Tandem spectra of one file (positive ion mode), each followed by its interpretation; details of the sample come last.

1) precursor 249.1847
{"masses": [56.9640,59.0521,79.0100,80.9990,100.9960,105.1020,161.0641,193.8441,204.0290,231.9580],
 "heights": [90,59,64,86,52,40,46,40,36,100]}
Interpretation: Not annotated. Retention time: 1542 s.

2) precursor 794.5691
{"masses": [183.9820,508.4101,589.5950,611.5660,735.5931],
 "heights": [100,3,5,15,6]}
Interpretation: Tentative composition C45H81NO8P+. Some main peaks are unassigned, so the spectrum may be mixed. Retention time: 1547 s.

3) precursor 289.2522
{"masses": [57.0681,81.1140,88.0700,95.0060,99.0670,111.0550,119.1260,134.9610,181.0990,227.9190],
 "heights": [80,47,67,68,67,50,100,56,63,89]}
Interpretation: Unassigned. Retention time: 1543 s.

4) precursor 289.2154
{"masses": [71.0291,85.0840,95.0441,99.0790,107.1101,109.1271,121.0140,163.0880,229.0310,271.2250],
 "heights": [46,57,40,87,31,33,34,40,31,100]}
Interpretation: Unknown. Retention time: 1544 s.

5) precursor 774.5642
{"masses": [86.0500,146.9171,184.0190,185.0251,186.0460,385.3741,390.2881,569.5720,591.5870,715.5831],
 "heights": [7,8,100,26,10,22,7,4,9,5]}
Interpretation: Tentative composition C42H81NO9P+. Some main peaks are unassigned, so the spectrum may be mixed. Retention time: 1537 s.

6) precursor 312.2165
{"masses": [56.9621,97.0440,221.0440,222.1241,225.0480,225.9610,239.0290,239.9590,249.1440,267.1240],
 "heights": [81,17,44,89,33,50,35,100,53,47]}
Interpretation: Tentative composition C17H30NO4+. Some main peaks are unassigned, so the spectrum may be mixed. Retention time: 1560 s.

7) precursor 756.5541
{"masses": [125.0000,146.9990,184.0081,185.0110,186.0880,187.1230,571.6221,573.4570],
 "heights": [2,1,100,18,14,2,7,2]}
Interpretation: Tentative composition C42H79NO8P+. Retention time: 1554 s.

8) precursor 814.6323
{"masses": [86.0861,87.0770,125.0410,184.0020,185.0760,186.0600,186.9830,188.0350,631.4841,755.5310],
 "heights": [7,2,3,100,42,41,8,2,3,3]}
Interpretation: Ion C46H89NO8P+, likely [M+H]+ of C46H88NO8P; structure open. Retention time: 1550 s.

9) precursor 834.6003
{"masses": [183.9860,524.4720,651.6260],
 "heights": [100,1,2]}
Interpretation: Tentative composition C48H85NO8P+. Retention time: 1561 s.

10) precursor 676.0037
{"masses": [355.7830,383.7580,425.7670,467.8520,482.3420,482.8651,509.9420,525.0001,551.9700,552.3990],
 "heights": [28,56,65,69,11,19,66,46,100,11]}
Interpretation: Reads as inorganic or metal-containing ion. Retention time: 1537 s.

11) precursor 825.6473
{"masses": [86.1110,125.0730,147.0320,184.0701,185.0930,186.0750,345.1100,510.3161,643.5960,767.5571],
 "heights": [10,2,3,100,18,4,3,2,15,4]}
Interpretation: Tentative composition C47H90N2O7P+. Retention time: 1563 s.

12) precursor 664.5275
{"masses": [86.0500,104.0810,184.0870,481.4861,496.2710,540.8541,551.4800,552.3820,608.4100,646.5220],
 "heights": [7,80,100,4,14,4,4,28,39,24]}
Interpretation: Tentative composition C36H75NO7P+. Retention time: 1559 s.

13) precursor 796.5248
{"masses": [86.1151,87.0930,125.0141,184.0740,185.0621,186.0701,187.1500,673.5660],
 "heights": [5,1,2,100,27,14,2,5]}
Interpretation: Tentative composition C42H80KNO8P+. Another ion of the same compound would help confirm this. Retention time: 1556 s.

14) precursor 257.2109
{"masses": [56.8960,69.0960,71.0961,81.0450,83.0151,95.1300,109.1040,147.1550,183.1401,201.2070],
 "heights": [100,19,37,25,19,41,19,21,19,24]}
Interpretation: No annotation. Retention time: 1557 s.

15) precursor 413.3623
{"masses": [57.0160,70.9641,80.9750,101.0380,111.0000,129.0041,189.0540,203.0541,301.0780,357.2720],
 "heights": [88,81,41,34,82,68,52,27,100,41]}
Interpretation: Unknown. Retention time: 1549 s.

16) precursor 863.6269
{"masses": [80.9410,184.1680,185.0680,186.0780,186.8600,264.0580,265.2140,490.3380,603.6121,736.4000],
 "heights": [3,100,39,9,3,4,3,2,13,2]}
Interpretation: Tentative composition C49H88N2O8P+. Another ion of the same compound would help confirm this. Retention time: 1545 s.

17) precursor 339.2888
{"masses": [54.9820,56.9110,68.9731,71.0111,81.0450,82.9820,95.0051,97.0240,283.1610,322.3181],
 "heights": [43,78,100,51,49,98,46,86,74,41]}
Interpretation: No annotation. Retention time: 1556 s.

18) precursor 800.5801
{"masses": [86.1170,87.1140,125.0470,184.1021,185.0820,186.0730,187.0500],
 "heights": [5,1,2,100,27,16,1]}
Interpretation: Tentative composition C44H83NO9P+. Retention time: 1555 s.

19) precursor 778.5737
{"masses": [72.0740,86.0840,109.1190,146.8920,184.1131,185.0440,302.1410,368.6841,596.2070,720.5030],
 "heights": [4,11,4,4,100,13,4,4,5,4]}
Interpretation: Tentative composition C45H81NO7P+. This scan alone may not settle the call. Retention time: 1550 s.

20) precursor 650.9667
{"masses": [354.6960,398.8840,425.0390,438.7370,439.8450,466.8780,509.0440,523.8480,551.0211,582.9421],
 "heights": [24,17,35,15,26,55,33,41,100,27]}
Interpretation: Reads as inorganic or metal-containing ion. Retention time: 1555 s.

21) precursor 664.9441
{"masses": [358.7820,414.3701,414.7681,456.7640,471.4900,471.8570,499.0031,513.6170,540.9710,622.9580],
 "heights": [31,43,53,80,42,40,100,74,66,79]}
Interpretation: Reads as inorganic or metal-containing ion. Retention time: 1546 s.

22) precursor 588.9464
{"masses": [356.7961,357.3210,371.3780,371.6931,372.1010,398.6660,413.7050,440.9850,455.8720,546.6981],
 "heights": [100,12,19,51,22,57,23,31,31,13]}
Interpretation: Reads as inorganic or metal-containing ion. Retention time: 1560 s.

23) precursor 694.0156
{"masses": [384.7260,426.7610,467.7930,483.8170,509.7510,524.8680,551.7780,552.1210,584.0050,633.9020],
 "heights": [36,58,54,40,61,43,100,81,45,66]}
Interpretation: Reads as inorganic or metal-containing ion. Retention time: 1540 s.

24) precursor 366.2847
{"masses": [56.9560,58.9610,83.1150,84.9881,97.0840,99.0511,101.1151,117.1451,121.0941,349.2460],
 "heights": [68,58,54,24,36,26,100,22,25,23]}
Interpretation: Not annotated. Retention time: 1557 s.

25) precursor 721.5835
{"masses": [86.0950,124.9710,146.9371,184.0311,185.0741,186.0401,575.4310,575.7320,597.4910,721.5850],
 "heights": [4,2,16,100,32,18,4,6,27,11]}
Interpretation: Tentative composition C39H82N2O7P+. This scan alone may not settle the call. Retention time: 1539 s.

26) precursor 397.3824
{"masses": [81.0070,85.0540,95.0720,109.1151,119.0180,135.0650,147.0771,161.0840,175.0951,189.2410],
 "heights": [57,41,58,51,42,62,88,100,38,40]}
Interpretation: No confident match or formula. Retention time: 1548 s.

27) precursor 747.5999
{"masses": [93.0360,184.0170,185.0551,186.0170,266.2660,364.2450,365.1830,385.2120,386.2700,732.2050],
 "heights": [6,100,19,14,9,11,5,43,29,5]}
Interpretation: Tentative composition C41H84N2O7P+. This scan alone may not settle the call. Retention time: 1548 s.

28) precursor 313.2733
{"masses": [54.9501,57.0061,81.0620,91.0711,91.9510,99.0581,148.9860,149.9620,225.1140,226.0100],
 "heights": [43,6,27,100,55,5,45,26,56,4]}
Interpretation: Tentative composition C19H37O3+. May be an in-source fragment. Some main peaks are unassigned, so the spectrum may be mixed. Retention time: 1543 s.

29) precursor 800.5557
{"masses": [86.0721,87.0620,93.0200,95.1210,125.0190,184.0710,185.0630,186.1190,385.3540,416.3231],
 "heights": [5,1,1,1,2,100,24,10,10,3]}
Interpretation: Tentative composition C45H80NNaO7P+. Another ion of the same compound would help confirm this. Retention time: 1541 s.

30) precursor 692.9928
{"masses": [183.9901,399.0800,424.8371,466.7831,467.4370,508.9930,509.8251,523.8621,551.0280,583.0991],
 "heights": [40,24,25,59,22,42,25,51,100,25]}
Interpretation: Reads as inorganic or metal-containing ion. Retention time: 1544 s.

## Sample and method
Organism: Homo sapiens
Instrument: Orbitrap Eclipse
Preparation in this study: NIST SRM 1950 plasma lipid extract, capillary nanoLC, nanoelectrospray, Orbitrap Eclipse; data-dependent MS/MS acquired in Orbitrap or linear ion trap.
Material: plasma (NIST SRM 1950 reference material)
Method: MS/MS in quadrupole linear ion trap
Project: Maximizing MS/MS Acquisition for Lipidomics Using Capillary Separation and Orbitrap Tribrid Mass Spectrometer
Tags: lipidomics, nanoLC, tribrid instrument
